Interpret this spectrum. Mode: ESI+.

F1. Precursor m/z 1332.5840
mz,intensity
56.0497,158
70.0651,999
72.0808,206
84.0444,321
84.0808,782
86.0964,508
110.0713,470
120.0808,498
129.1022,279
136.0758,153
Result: Fragments with one fitting formula: 136.0758 C8H10NO+, 129.1022 C6H13N2O+, 120.0808 C8H10N+, 110.0713 C5H8N3+, 86.0964 C5H12N+, 84.0808 C5H10N+, 84.0444 C4H6NO+, 72.0808 C4H10N+, 70.0651 C4H8N+, 56.0497 C3H6N+. Often a marker: 136.0758 (tyrosine immonium), 120.0808 (phenylalanine immonium), 110.0713 (histidine immonium); isomers are possible. No confident formula. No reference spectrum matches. RT = 297 s

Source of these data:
Organism: Mus musculus
Acquired on: Q Exactive
This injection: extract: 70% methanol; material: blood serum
Title: BAAT knockout mouse metabolome
Accession: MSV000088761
